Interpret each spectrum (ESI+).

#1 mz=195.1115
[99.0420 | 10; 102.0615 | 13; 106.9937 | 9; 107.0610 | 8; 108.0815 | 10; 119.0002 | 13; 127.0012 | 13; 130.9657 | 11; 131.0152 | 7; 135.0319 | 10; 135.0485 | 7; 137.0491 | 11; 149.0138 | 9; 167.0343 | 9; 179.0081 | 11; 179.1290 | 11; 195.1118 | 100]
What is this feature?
Tentative composition C8H16N2NaO2+. This ion alone may not settle the call. Retention time: 1.5 min.

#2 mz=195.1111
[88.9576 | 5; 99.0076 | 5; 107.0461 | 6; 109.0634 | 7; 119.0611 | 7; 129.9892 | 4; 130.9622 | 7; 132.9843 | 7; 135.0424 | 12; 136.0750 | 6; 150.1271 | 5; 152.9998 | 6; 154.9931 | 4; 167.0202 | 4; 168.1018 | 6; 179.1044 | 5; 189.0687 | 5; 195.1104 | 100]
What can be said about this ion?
Composition C8H16N2NaO2+; not identified further. This ion alone may not settle the call. Retention time: 1.5 min.

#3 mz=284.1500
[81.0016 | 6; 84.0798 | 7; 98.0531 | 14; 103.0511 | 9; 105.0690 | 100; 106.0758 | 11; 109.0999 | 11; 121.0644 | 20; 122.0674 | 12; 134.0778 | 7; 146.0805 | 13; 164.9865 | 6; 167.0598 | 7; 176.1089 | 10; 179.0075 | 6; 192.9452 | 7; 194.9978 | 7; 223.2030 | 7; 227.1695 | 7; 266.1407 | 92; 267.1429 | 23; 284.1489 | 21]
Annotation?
[M+H]+ of C14H21NO5; best candidate, uncertain: 3,4,5,6-tetrahydroxy-2-(2-phenylethylamino)hexanal, O=CC(NCCc1ccccc1)C(O)C(O)C(O)CO. Retention time: 1.5 min.

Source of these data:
Sample origin: Homo sapiens
Instrument: maXis
Preparation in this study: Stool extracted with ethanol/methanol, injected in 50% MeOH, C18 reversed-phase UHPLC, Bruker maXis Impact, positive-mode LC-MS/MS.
Recent antibiotic use: <6 months
Material: stool
Extract: ethanol extraction
Clinical group: rotavirus vaccine responder
Study: CMI - UVA Fecal Metabolomics 10.11.2018
